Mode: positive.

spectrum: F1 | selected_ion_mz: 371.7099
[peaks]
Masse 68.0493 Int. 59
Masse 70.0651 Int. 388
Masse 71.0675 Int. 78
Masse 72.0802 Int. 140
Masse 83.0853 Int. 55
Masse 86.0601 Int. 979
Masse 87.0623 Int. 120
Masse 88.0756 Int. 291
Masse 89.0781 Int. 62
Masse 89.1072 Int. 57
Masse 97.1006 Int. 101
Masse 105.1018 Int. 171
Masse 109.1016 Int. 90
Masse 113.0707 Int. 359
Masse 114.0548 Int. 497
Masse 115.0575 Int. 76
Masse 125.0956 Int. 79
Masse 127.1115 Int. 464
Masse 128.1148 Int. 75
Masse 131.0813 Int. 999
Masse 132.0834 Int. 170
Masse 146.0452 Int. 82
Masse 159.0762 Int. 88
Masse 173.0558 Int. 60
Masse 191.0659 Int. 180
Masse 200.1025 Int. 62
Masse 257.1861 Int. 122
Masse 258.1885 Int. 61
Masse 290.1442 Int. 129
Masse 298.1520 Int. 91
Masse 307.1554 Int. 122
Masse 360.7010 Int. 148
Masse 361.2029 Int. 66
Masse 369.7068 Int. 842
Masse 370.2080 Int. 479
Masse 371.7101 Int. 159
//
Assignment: By mass alone: 159.0762 C6H11N2O3+, 127.1115 C8H15O+, 114.0548 C5H8NO2+, 113.0707 C5H9N2O+, 109.1016 C8H13+, 105.1018 C4H13N2O+, 97.1006 C7H13+, 89.1072 C4H13N2+, 88.0756 C4H10NO+, 86.0601 C4H8NO+, 83.0853 C6H11+, 72.0802 C4H10N+, 70.0651 C4H8N+, 68.0493 C4H6N+. Formula: undetermined. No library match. Retention time: 290 s.

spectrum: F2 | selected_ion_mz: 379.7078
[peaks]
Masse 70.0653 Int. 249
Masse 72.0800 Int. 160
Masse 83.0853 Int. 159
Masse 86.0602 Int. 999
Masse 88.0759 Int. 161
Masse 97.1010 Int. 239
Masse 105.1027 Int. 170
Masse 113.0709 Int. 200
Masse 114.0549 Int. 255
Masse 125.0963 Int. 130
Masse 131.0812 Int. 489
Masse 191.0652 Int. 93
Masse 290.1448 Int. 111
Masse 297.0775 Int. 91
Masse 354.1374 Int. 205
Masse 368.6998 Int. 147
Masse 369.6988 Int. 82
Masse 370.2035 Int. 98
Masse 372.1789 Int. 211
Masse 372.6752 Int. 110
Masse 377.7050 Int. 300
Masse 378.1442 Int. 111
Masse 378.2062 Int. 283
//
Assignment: By mass alone: 125.0963 C8H13O+, 114.0549 C5H8NO2+, 113.0709 C5H9N2O+, 105.1027 C4H13N2O+, 97.1010 C7H13+, 88.0759 C4H10NO+, 86.0602 C4H8NO+, 83.0853 C6H11+, 70.0653 C4H8N+. Formula: undetermined. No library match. Retention time: 214 s.

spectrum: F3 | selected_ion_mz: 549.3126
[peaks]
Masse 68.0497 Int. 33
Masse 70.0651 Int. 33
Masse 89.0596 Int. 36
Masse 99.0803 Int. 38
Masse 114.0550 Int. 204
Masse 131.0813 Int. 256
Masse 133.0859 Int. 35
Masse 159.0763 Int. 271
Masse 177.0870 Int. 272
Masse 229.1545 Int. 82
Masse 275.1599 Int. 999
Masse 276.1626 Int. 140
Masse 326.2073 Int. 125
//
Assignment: The ion at 275.1599 would be the monomer if this is a proton-bound dimer. By mass alone: 159.0763 C6H11N2O3+, 114.0550 C5H8NO2+. Formula candidates: C24H45N4O10+ (score 0.15, explains 95%). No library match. Retention time: 300 s.

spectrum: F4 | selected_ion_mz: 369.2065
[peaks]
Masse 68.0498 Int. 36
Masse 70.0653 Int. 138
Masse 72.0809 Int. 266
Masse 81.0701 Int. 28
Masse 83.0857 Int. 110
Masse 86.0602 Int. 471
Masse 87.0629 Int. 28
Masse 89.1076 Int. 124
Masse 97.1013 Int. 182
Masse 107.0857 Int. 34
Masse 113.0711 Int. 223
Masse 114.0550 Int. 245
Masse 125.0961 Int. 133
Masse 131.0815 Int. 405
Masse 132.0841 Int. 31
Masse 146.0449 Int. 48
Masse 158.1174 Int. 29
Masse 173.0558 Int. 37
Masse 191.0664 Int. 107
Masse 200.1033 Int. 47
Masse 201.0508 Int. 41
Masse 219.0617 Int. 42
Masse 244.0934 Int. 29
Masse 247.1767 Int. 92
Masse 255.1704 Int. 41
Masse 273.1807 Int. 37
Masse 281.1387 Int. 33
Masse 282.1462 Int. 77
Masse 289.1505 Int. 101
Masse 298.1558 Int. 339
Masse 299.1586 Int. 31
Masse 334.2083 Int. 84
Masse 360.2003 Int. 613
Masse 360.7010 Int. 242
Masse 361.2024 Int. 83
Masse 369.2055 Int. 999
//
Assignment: By mass alone: 146.0449 C5H8NO4+, 125.0961 C8H13O+, 114.0550 C5H8NO2+, 113.0711 C5H9N2O+, 107.0857 C8H11+, 97.1013 C7H13+, 89.1076 C4H13N2+, 86.0602 C4H8NO+, 83.0857 C6H11+, 72.0809 C4H10N+, 70.0653 C4H8N+, 68.0498 C4H6N+. Formula: undetermined. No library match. Retention time: 174 s.

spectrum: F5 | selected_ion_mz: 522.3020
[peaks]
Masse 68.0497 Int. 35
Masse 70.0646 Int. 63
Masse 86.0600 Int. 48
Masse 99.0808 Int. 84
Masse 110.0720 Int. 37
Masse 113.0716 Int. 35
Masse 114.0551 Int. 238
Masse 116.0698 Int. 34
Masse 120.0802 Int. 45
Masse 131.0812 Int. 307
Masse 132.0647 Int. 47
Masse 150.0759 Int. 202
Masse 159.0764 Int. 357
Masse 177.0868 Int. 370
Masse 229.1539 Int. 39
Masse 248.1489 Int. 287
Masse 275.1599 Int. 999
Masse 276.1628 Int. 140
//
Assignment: By mass alone: 159.0764 C6H11N2O3+, 114.0551 C5H8NO2+, 99.0808 C6H11O+, 70.0646 C4H8N+. Formula: undetermined. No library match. Retention time: 302 s.

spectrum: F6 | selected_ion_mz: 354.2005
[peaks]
Masse 68.0498 Int. 113 C4H6N+
Masse 69.0703 Int. 102 C5H9+
Masse 70.0653 Int. 327 C4H8N+
Masse 72.0807 Int. 697 C4H10N+
Masse 81.0701 Int. 82 C6H9+
Masse 83.0856 Int. 299 C6H11+
Masse 84.0445 Int. 102 C4H6NO+
Masse 86.0603 Int. 956 C4H8NO+
Masse 89.1077 Int. 268 C4H13N2+
Masse 95.0605 Int. 178 C5H7N2+
Masse 97.1014 Int. 634 C7H13+
Masse 107.0855 Int. 119 C8H11+
Masse 113.0708 Int. 177 C5H9N2O+
Masse 114.0550 Int. 535 C5H8NO2+
Masse 125.0962 Int. 436 C8H13O+
Masse 131.0817 Int. 999
Masse 146.0450 Int. 135 C5H8NO4+
Masse 158.1179 Int. 116 C8H16NO2+
Masse 166.1339 Int. 102 C9H16N3+
Masse 167.1182 Int. 970 C9H15N2O+
Masse 168.1212 Int. 126
Masse 184.1445 Int. 994 C9H18N3O+
Masse 185.1450 Int. 106
Masse 191.0669 Int. 258 C6H11N2O5+
Masse 219.0621 Int. 83
Masse 244.0944 Int. 113
Masse 249.1227 Int. 85 C13H17N2O3+
Masse 250.1292 Int. 87
Masse 267.1419 Int. 85
Masse 274.1459 Int. 119
Masse 283.1509 Int. 419
Masse 328.6839 Int. 145
Masse 345.1951 Int. 559
Masse 345.6953 Int. 185
Masse 346.1974 Int. 154
Masse 354.2013 Int. 599 C17H28N3O5+ precursor
//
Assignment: Ion formula probably C17H28N3O5+. The call may need more than this one scan. Estimated probability 0.54. Retention time: 182 s.

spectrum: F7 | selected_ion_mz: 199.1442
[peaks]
Masse 69.0695 Int. 24 C5H9+
Masse 80.0492 Int. 22 C5H6N+
Masse 94.0646 Int. 24 C6H8N+
Masse 95.0601 Int. 61 C5H7N2+
Masse 96.0812 Int. 42 C6H10N+
Masse 109.0758 Int. 24 C6H9N2+
Masse 123.0915 Int. 121 C7H11N2+
Masse 125.0720 Int. 28
Masse 127.0864 Int. 45 C6H11N2O+
Masse 131.0813 Int. 45
Masse 137.1074 Int. 31 C8H13N2+
Masse 139.0867 Int. 51 C7H11N2O+
Masse 140.0943 Int. 64
Masse 157.0983 Int. 58
Masse 163.1235 Int. 54 C10H15N2+
Masse 165.1383 Int. 50
Masse 197.1294 Int. 66
Masse 199.1444 Int. 999 C10H19N2O2+ precursor
//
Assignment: Ion formula probably C10H19N2O2+. Estimated probability 0.76. Retention time: 182 s.

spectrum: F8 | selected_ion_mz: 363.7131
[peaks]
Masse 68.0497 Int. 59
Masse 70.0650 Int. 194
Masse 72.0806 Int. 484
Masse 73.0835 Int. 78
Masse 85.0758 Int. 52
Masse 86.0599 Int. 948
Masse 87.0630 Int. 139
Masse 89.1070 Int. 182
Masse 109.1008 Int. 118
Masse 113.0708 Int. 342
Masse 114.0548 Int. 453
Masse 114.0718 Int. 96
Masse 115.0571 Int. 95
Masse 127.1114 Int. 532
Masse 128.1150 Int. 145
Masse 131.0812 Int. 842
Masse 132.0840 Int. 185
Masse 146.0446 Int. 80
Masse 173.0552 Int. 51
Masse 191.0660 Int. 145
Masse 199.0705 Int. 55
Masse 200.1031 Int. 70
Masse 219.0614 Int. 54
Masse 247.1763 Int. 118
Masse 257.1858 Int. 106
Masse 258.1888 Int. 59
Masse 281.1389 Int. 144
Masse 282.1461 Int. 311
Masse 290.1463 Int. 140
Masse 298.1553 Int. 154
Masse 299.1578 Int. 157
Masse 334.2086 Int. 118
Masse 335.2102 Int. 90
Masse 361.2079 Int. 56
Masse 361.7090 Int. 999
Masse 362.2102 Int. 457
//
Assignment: By mass alone: 127.1114 C8H15O+, 114.0548 C5H8NO2+, 113.0708 C5H9N2O+, 109.1008 C8H13+, 89.1070 C4H13N2+, 86.0599 C4H8NO+, 85.0758 C4H9N2+, 72.0806 C4H10N+, 70.0650 C4H8N+, 68.0497 C4H6N+. Formula: undetermined. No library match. Retention time: 296 s.

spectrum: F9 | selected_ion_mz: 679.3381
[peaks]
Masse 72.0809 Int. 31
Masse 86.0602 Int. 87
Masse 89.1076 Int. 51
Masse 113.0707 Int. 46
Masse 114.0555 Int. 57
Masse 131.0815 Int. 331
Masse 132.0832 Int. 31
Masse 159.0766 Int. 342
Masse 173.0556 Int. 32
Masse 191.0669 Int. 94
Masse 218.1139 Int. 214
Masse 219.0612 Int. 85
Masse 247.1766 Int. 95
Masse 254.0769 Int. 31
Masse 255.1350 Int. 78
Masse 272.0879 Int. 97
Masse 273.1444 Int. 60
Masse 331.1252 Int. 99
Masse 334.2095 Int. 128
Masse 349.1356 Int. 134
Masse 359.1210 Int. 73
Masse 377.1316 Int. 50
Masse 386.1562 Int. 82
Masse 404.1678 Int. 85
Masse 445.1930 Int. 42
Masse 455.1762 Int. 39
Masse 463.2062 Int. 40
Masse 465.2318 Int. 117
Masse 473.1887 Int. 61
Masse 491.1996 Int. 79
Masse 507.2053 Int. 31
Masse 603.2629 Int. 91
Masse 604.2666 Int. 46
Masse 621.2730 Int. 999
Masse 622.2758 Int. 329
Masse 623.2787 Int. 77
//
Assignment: By mass alone: 159.0766 C6H11N2O3+, 114.0555 C5H8NO2+, 89.1076 C4H13N2+, 86.0602 C4H8NO+. Formula candidates: C29H51N4O14+ (score 0.09, explains 89%). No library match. Retention time: 218 s.

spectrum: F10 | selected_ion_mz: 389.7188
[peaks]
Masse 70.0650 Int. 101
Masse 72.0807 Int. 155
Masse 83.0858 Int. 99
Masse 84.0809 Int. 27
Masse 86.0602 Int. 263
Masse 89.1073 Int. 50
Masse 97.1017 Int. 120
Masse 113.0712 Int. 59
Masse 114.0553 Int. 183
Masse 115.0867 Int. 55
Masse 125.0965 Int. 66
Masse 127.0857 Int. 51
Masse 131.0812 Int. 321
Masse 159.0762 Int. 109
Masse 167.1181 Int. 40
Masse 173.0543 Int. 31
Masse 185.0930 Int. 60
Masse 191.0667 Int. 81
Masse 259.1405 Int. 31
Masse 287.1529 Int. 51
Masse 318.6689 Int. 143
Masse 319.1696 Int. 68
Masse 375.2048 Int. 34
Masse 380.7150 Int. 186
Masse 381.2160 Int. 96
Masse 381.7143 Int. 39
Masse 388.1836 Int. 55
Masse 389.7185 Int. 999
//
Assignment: By mass alone: 167.1181 C9H15N2O+, 159.0762 C6H11N2O3+, 125.0965 C8H13O+, 115.0867 C5H11N2O+, 114.0553 C5H8NO2+, 113.0712 C5H9N2O+, 97.1017 C7H13+, 89.1073 C4H13N2+, 86.0602 C4H8NO+, 84.0809 C5H10N+, 83.0858 C6H11+, 72.0807 C4H10N+, 70.0650 C4H8N+. Formula: undetermined. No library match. Retention time: 244 s.

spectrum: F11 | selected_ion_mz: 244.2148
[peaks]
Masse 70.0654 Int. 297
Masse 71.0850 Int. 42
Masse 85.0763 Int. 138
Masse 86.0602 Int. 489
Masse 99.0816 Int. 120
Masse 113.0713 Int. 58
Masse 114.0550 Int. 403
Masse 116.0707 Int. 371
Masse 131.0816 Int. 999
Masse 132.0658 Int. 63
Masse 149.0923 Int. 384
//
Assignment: By mass alone: 113.0713 C5H9N2O+, 85.0763 C4H9N2+. Formula: undetermined. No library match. Retention time: 151 s.

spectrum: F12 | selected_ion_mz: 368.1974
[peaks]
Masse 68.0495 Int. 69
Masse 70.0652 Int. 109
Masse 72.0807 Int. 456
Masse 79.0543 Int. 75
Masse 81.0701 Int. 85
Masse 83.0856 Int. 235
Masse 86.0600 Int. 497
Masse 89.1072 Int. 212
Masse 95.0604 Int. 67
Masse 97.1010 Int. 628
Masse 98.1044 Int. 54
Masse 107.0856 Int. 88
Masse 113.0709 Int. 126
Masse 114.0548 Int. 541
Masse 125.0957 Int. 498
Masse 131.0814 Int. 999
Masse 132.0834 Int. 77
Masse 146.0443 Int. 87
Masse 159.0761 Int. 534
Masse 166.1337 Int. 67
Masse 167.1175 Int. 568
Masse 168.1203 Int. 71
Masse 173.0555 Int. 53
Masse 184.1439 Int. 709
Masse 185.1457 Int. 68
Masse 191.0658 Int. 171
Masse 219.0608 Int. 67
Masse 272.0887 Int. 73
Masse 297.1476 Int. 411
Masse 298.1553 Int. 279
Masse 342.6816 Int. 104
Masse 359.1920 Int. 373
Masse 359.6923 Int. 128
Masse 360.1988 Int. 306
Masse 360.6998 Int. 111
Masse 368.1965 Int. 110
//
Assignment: By mass alone: 167.1175 C9H15N2O+, 166.1337 C9H16N3+, 159.0761 C6H11N2O3+, 125.0957 C8H13O+, 114.0548 C5H8NO2+, 113.0709 C5H9N2O+, 107.0856 C8H11+, 97.1010 C7H13+, 95.0604 C5H7N2+, 89.1072 C4H13N2+, 86.0600 C4H8NO+, 83.0856 C6H11+, 81.0701 C6H9+, 79.0543 C6H7+, 72.0807 C4H10N+, 70.0652 C4H8N+, 68.0495 C4H6N+. Formula: undetermined. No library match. Retention time: 277 s.

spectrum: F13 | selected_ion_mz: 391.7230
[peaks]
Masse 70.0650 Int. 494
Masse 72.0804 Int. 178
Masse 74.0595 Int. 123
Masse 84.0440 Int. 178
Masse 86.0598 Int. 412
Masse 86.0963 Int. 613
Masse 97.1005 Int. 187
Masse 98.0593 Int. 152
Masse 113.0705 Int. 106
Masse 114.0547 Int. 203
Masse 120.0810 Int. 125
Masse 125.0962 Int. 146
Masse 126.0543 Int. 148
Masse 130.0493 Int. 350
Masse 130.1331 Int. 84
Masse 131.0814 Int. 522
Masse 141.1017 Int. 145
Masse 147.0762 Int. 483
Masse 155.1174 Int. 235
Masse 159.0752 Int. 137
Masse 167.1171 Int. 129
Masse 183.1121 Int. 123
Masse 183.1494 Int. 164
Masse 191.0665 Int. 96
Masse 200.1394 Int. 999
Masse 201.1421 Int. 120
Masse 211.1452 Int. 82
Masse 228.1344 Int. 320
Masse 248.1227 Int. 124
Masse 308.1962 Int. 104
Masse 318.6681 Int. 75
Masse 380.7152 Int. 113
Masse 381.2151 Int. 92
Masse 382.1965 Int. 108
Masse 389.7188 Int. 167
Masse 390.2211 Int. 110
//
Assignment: By mass alone: 147.0762 C5H11N2O3+, 130.0493 C5H8NO3+, 125.0962 C8H13O+, 120.0810 C8H10N+, 114.0547 C5H8NO2+, 113.0705 C5H9N2O+, 97.1005 C7H13+, 86.0963 C5H12N+, 86.0598 C4H8NO+, 84.0440 C4H6NO+, 74.0595 C3H8NO+, 72.0804 C4H10N+, 70.0650 C4H8N+. Formula: undetermined. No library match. Retention time: 268 s.

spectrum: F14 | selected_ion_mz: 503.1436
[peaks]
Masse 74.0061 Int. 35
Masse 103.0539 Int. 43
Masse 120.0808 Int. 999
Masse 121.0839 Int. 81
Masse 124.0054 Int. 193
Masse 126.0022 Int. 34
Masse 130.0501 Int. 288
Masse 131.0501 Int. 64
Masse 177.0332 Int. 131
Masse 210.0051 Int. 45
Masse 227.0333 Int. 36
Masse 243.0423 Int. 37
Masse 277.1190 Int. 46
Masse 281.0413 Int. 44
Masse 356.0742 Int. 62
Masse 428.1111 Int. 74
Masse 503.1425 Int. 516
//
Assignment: By mass alone: 130.0501 C5H8NO3+, 120.0808 C8H10N+. Formula: undetermined. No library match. Retention time: 242 s.

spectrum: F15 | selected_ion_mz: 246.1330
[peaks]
Masse 69.0338 Int. 36
Masse 70.0649 Int. 561 C4H8N+
Masse 71.0854 Int. 54 C5H11+
Masse 86.0600 Int. 35
Masse 91.0541 Int. 36
Masse 98.0601 Int. 253 C5H8NO+
Masse 99.0799 Int. 147 C6H11O+
Masse 102.0546 Int. 90 C4H8NO2+
Masse 103.0541 Int. 80 C8H7+
Masse 104.0706 Int. 48 C4H10NO2+
Masse 112.0391 Int. 368 C5H6NO2+
Masse 113.0415 Int. 36
Masse 115.0388 Int. 85 C5H7O3+
Masse 120.0807 Int. 999 C8H10N+
Masse 121.0831 Int. 74
Masse 126.0788 Int. 43
Masse 130.0495 Int. 682 C5H8NO3+
Masse 131.0507 Int. 72
Masse 148.0602 Int. 391 C5H10NO4+
Masse 149.0628 Int. 34
Masse 150.0758 Int. 196 C5H12NO4+
Masse 153.0660 Int. 77
Masse 154.0733 Int. 778
Masse 155.0771 Int. 55
Masse 172.1119 Int. 90
Masse 217.1325 Int. 85
Masse 246.1323 Int. 432 C11H20NO5+ precursor
//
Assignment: Tentatively Glu-C6:0, CCCCCC(=O)NC(CCC(=O)O)C(=O)O or a related isomer (C11H19NO5, [M+H]+). Likely class: Carboxylic acids and derivatives. Estimated probability 0.61. Retention time: 277 s.
Possible structures for C11H19NO5 [M+H]+ (probability): Glu-C6:0, CCCCCC(=O)NC(CCC(=O)O)C(=O)O: 35%; something else: 65%

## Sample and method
Organism or sample type: Burkholderia cenocepacia
Instrument: impact II
Medium: M9 minimal medium
Genotype: wild type
Method: positive mode, impact II
Extract: C18 SPE
Strain: K56-2
Study: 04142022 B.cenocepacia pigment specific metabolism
